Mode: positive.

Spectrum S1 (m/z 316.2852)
(95.0851, 6%) (C7H11+)
(93.0694, 3%)
(91.0540, 5%) (C7H7+)
(88.0752, 6%) (C4H10NO+)
(83.0847, 2%)
(82.0647, 4%)
(81.0695, 10%) (C6H9+)
(79.0540, 7%) (C6H7+)
(74.0597, 11%) (C3H8NO+)
(72.0442, 2%)
(69.0695, 7%) (C5H9+)
(67.0539, 12%) (C5H7+)
(60.0823, 4%)
(60.0439, 100%) (C2H6NO+)
(57.0694, 11%) (C4H9+)
(57.0327, 3%)
(56.0491, 10%) (C3H6N+)
(55.0539, 24%) (C4H7+)
(44.0491, 4%) (C2H6N+)
(43.0537, 15%) (C3H7+)
(42.0331, 6%) (C2H4N+)
(41.0381, 6%) (C3H5+)
Result: Ion C18H38NO3+, likely [M+H]+ of C18H37NO3; structure open. Elutes at 1.6 min.

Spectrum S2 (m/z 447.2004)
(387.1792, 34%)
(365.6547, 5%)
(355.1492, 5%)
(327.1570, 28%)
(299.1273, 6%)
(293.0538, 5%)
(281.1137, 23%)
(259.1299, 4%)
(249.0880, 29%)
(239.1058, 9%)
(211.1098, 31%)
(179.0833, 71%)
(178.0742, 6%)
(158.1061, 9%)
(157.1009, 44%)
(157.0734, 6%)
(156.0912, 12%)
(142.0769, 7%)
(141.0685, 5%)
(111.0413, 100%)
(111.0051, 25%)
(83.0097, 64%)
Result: Tentative composition C24H31O8+. A better scan would help confirm this. Much of the strong signal is not assigned to this ion. Elutes at 1.9 min.

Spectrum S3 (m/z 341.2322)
(341.2305, 24%) (precursor)
(309.1703, 36%)
(267.1907, 27%)
(249.1835, 100%) (C16H25O2+ loss of C3H8O3)
(231.1734, 73%) (C16H23O+)
(213.1651, 14%)
(203.1499, 27%)
(163.1466, 43%) (C12H19+)
(151.1095, 16%)
(149.0958, 35%) (C10H13O+)
(147.1159, 79%) (C11H15+)
(135.1154, 57%) (C10H15+)
(135.0803, 33%) (C9H11O+)
(123.1162, 17%) (C9H15+)
(121.1019, 59%) (C9H13+)
(109.0650, 79%) (C7H9O+)
(107.0851, 60%) (C8H11+)
(93.0700, 100%) (C7H9+)
(91.0523, 31%)
(67.0537, 15%) (C5H7+)
(57.0689, 42%) (C4H9+)
(55.0530, 38%) (C4H7+)
Result: Tentative composition C19H33O5+. Elutes at 1.9 min.

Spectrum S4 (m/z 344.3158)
(284.2938, 1%)
(176.9898, 2%)
(95.0474, 2%)
(89.0767, 1%)
(88.1217, 3%)
(88.0752, 100%) (C4H10NO+)
(74.1027, 1%)
(74.0594, 39%) (C3H8NO+)
(72.0429, 1%)
(71.0854, 13%) (C5H11+)
(70.0636, 4%)
(69.0695, 5%) (C5H9+)
(62.9815, 1%)
(57.0695, 30%) (C4H9+)
(56.0493, 16%) (C3H6N+)
(45.0328, 5%) (C2H5O+)
(44.0495, 6%) (C2H6N+)
(43.0537, 29%) (C3H7+)
(41.0377, 9%) (C3H5+)
Result: Ion C20H42NO3+, likely [M+H]+ of C20H41NO3; structure open. Elutes at 1.9 min.

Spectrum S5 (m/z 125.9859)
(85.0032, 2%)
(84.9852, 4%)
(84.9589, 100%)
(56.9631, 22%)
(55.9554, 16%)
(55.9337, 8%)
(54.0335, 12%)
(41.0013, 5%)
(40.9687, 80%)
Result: Likely inorganic or metal-containing ion. Elutes at 1.9 min.

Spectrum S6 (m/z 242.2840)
(242.2861, 25%) (precursor)
(227.1598, 2%)
(205.0147, 3%)
(201.0495, 2%)
(199.1489, 10%)
(159.0812, 12%)
(156.0667, 12%)
(143.0868, 1%)
(142.0526, 13%)
(119.0874, 23%)
(119.0530, 4%)
(119.0319, 17%)
(113.9628, 17%)
(110.1144, 3%)
(110.1027, 10%)
(85.1011, 37%) (C6H13+)
(71.0847, 28%) (C5H11+)
(57.0701, 100%) (C4H9+)
(56.9643, 10%)
(56.0562, 3%)
(55.0527, 12%)
(43.0536, 30%) (C3H7+)
Result: Ion formula C16H36N+; adduct and structure open. Likely class: Organonitrogen compounds. A better scan would help confirm this. Elutes at 1.9 min.

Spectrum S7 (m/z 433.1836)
(401.1493, 11%)
(387.1709, 7%)
(373.1621, 51%) (C19H26NaO6+ loss of C2H4O2)
(355.1540, 28%) (C21H23O5+ loss of H7NaO3)
(341.1084, 15%)
(317.2901, 6%)
(285.1129, 11%)
(267.0999, 14%) (C15H16NaO3+)
(257.2645, 7%)
(257.1140, 7%) (C14H18NaO3+)
(256.1024, 13%)
(249.0861, 9%)
(239.1009, 7%)
(196.0856, 25%) (C12H13NaO+•)
(191.0996, 9%)
(179.0825, 27%)
(157.0980, 12%)
(139.1108, 10%) (C9H15O+)
(133.1008, 10%) (C10H13+)
(118.0863, 100%)
(111.0061, 8%) (C3H4NaO3+)
(83.0101, 26%) (C2H4NaO2+)
Result: Tentative composition C21H30NaO8+. A better scan would help confirm this. Elutes at 1.7 min.
Structure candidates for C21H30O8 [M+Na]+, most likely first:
C=C1C(=O)OC2C(O)C(C)C3C(OC(=O)C(C)C)CC(O)C3(C)C(OC(C)=O)C12 (0.14)
not listed (0.86)

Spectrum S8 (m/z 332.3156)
(304.9934, 2%)
(284.2941, 10%) (C18H38NO+ loss of CH4O2)
(118.0861, 9%) (C5H12NO2+)
(98.9733, 2%)
(94.0647, 2%)
(89.0782, 2%)
(89.0389, 2%)
(88.1226, 4%)
(88.0752, 100%) (C4H10NO+)
(74.0594, 13%) (C3H8NO+)
(71.0845, 5%) (C5H11+)
(70.0642, 8%) (C4H8N+)
(68.0494, 4%) (C4H6N+)
(60.0437, 5%) (C2H6NO+)
(58.0644, 23%) (C3H8N+)
(57.0695, 38%) (C4H9+)
(56.0869, 2%)
(56.0495, 35%) (C3H6N+)
(45.0331, 13%) (C2H5O+)
(44.0489, 10%) (C2H6N+)
(43.0536, 22%) (C3H7+)
(41.0375, 7%) (C3H5+)
Result: Ion C19H42NO3+, likely [M+H]+ of C19H41NO3; structure open. Elutes at 1.8 min.
Structure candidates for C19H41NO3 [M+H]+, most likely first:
CCCCCCCCCCCCCCC[N+]([O-])(CCO)CCO (in silico) (0.16)
not listed (0.84)

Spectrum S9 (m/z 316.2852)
(106.0860, 14%) (C4H12NO2+)
(88.0751, 58%) (C4H10NO+)
(85.1006, 3%)
(74.0596, 4%) (C3H8NO+)
(71.0853, 15%) (C5H11+)
(70.0648, 52%) (C4H8N+)
(69.0697, 2%)
(67.0535, 1%)
(62.0595, 1%)
(60.0440, 6%) (C2H6NO+)
(58.0722, 1%)
(58.0642, 1%)
(57.0695, 90%) (C4H9+)
(56.0493, 4%)
(55.0537, 3%)
(45.0328, 7%) (C2H5O+)
(44.0490, 18%) (C2H6N+)
(43.0536, 100%) (C3H7+)
(42.0334, 11%) (C2H4N+)
(41.0380, 17%) (C3H5+)
Result: Ion C18H38NO3+, likely [M+H]+ of C18H37NO3; structure open. Elutes at 1.7 min.

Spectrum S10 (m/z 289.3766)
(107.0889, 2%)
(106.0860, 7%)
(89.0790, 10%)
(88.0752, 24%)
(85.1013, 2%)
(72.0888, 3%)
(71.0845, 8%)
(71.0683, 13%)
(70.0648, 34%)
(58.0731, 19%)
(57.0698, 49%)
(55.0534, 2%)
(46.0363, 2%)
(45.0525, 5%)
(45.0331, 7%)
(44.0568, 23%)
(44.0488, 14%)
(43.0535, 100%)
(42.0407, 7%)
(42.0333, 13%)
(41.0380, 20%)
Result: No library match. No formula scored well. Fragments with one fitting formula: 88.0752 C4H10NO+, 71.0845 C5H11+, 70.0648 C4H8N+, 57.0698 C4H9+, 45.0331 C2H5O+, 44.0488 C2H6N+, 43.0535 C3H7+, 42.0333 C2H4N+, 41.0380 C3H5+. Elutes at 1.6 min.

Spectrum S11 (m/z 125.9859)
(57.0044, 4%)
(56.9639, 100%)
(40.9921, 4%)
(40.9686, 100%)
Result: Likely inorganic or metal-containing ion. A better scan would help confirm this. Elutes at 1.6 min.

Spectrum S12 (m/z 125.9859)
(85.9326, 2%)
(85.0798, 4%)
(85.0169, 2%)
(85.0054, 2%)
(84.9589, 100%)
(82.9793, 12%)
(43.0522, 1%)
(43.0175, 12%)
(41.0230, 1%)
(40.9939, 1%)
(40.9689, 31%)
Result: Likely inorganic or metal-containing ion. Elutes at 1.8 min.

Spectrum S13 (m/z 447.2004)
(199.1128, 16%)
(194.9145, 5%)
(189.1266, 3%)
(186.2191, 3%)
(183.1161, 8%) (C14H15+)
(180.9617, 7%)
(175.1111, 11%) (C12H15O+)
(173.0987, 16%)
(166.0790, 8%)
(158.1063, 10%)
(157.1010, 62%) (C12H13+)
(156.0935, 17%) (C12H12+•)
(143.0862, 13%) (C11H11+)
(142.1189, 3%)
(142.0776, 100%) (C11H10+•)
(141.0700, 14%) (C11H9+)
(129.0703, 16%) (C10H9+)
(126.9701, 9%)
(111.0417, 10%)
(111.0055, 4%)
(84.9593, 9%)
(83.0106, 28%)
Result: Tentative composition C24H31O8+. Elutes at 1.9 min.

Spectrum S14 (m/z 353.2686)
(261.2209, 100%) (C18H29O+ loss of C3H8O3)
(243.2110, 25%) (C18H27+)
(173.1326, 46%) (C13H17+)
(161.1323, 13%) (C12H17+)
(159.1167, 15%) (C12H15+)
(149.1315, 26%) (C11H17+)
(147.1178, 13%)
(145.1013, 12%) (C11H13+)
(135.1155, 50%) (C10H15+)
(123.1164, 32%) (C9H15+)
(121.1011, 72%) (C9H13+)
(119.0855, 14%) (C9H11+)
(109.1007, 38%) (C8H13+)
(107.0854, 48%) (C8H11+)
(105.0688, 12%) (C8H9+)
(99.0806, 17%) (C6H11O+)
(95.0853, 52%) (C7H11+)
(93.0691, 23%) (C7H9+)
(81.0698, 53%) (C6H9+)
(79.0532, 15%) (C6H7+)
(67.0540, 46%) (C5H7+)
(57.0329, 13%) (C3H5O+)
Result: A weak lead: MG 18:3, C21H36O4, [M+H]+. Elutes at 2.0 min.

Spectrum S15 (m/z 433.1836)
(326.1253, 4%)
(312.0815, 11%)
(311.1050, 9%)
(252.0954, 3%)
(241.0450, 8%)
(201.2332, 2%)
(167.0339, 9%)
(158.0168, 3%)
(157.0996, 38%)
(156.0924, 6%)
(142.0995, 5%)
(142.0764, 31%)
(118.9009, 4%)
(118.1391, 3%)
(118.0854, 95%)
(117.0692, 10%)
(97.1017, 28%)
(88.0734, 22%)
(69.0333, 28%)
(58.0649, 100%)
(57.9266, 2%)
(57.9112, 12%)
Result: Tentative composition C21H30NaO8+. A better scan would help confirm this. Much of the strong signal is not assigned to this ion. Elutes at 1.7 min.

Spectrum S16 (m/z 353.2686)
(145.1003, 13%) (C11H13+)
(135.1175, 10%) (C10H15+)
(131.0858, 9%) (C10H11+)
(121.1007, 23%) (C9H13+)
(119.0861, 8%) (C9H11+)
(109.1005, 27%) (C8H13+)
(107.0842, 16%) (C8H11+)
(105.0686, 16%) (C8H9+)
(95.0853, 40%) (C7H11+)
(93.0696, 64%) (C7H9+)
(91.0537, 41%) (C7H7+)
(81.0694, 100%) (C6H9+)
(79.0533, 26%) (C6H7+)
(77.0386, 12%) (C6H5+)
(69.0700, 13%) (C5H9+)
(67.0543, 100%) (C5H7+)
(62.9987, 8%)
(57.0684, 8%)
(55.0532, 19%) (C4H7+)
(55.0176, 8%) (C3H3O+)
(43.0537, 22%) (C3H7+)
(43.0166, 8%) (C2H3O+)
Result: Likely the lipid MG 18:3 (C21H36O4, [M+H]+). Elutes at 2.0 min.

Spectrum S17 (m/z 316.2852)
(106.0862, 9%) (C4H12NO2+)
(95.0851, 3%)
(88.1222, 4%)
(88.0753, 100%) (C4H10NO+)
(85.1007, 5%) (C6H13+)
(81.0698, 4%) (C6H9+)
(79.0536, 4%) (C6H7+)
(74.0597, 33%) (C3H8NO+)
(71.0853, 18%) (C5H11+)
(70.0650, 26%) (C4H8N+)
(69.0694, 7%) (C5H9+)
(67.0537, 10%) (C5H7+)
(60.0443, 55%) (C2H6NO+)
(58.0646, 3%)
(57.0697, 87%) (C4H9+)
(56.0493, 23%) (C3H6N+)
(55.0537, 15%) (C4H7+)
(45.0328, 9%) (C2H5O+)
(44.0489, 16%) (C2H6N+)
(43.0535, 95%) (C3H7+)
(42.0332, 11%) (C2H4N+)
(41.0380, 21%) (C3H5+)
Result: Ion C18H38NO3+, likely [M+H]+ of C18H37NO3; structure open. Elutes at 1.7 min.

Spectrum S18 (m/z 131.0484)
(118.9305, 1%)
(118.9195, 4%)
(111.9613, 1%)
(102.0424, 8%)
(80.9728, 10%)
(77.1008, 2%)
(77.0577, 19%)
(77.0381, 97%) (C6H5+ loss of C3H2O)
(62.9821, 14%)
(58.9595, 7%)
(51.0587, 4%)
(51.0222, 100%) (C4H3+ loss of C5H4O)
(50.0474, 4%)
(50.0143, 1%)
(45.9783, 5%)
(41.0364, 4%)
Result: Ion C9H7O+, likely [M+H]+ of C9H6O; structure open. A better scan would help confirm this. Elutes at 1.8 min.

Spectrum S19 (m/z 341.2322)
(200.9075, 53%)
(193.1973, 19%)
(166.9767, 48%)
(165.0556, 22%)
(154.9673, 51%)
(145.0996, 21%) (C11H13+)
(143.0875, 58%)
(137.0968, 50%) (C9H13O+)
(133.1476, 5%)
(133.1003, 100%) (C10H13+)
(107.0818, 27%)
(95.0856, 13%) (C7H11+)
(91.0534, 63%) (C7H7+)
(83.0842, 41%) (C6H11+)
(81.0697, 55%) (C6H9+)
(79.0521, 46%)
(67.0524, 10%)
(57.0331, 16%) (C3H5O+)
(56.0846, 6%)
(56.0564, 44%)
(55.0538, 80%) (C4H7+)
(43.0175, 8%) (C2H3O+)
Result: Tentative composition C19H33O5+. Elutes at 1.9 min.

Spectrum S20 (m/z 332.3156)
(284.2949, 19%) (C18H38NO+ loss of CH4O2)
(212.0664, 3%)
(179.9538, 3%)
(142.0789, 5%)
(135.0434, 4%)
(117.0339, 6%)
(104.0700, 3%)
(91.0530, 5%) (C7H7+)
(89.0783, 6%)
(88.1238, 3%)
(88.1113, 3%)
(88.0752, 100%) (C4H10NO+)
(85.0988, 2%)
(74.0595, 15%) (C3H8NO+)
(60.0436, 4%) (C2H6NO+)
(58.9598, 4%)
(58.0648, 28%) (C3H8N+)
(57.0698, 52%) (C4H9+)
(56.0489, 58%) (C3H6N+)
(45.0329, 12%) (C2H5O+)
(44.0489, 6%) (C2H6N+)
(43.0539, 48%) (C3H7+)
Result: Ion C19H42NO3+, likely [M+H]+ of C19H41NO3; structure open. Elutes at 1.8 min.
Structure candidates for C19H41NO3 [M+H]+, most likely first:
CCCCCCCCCCCCCCC[N+]([O-])(CCO)CCO (in silico) (0.16)
not listed (0.84)

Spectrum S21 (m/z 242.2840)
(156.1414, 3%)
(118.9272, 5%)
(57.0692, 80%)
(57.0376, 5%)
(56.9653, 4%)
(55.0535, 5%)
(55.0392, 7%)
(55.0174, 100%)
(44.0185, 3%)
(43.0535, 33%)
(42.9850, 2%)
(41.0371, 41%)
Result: Ion formula C16H36N+; adduct and structure open. A better scan would help confirm this. Elutes at 2.0 min.

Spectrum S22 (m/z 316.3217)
(316.3210, 100%) (precursor)
(298.3095, 2%)
(298.2743, 1%)
(280.2639, 1%)
(257.2653, 1%)
(256.2628, 13%) (C16H34NO+ loss of C3H8O)
(134.0808, 1%)
(107.0897, 1%)
(106.0860, 48%) (C4H12NO2+)
(102.0908, 1%)
(88.0751, 21%) (C4H10NO+)
(85.1008, 6%) (C6H13+)
(81.0694, 1%)
(74.0594, 2%) (C3H8NO+)
(71.0855, 9%) (C5H11+)
(70.0648, 3%) (C4H8N+)
(60.0440, 5%) (C2H6NO+)
(57.0695, 19%) (C4H9+)
(44.0489, 1%)
(43.0538, 5%) (C3H7+)
Result: Ion C19H42NO2+, likely [M+H]+ of C19H41NO2; structure open. Elutes at 1.7 min.
Structure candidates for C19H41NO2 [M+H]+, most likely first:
2-[2-hydroxyethyl(pentadecyl)amino]ethanol, CCCCCCCCCCCCCCCN(CCO)CCO (0.30)
not listed (0.70)

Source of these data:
Organism: Thapsia garganica
Preparation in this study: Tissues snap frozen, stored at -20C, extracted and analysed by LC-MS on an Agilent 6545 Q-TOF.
Dataset: Thapsia Chemical Defense
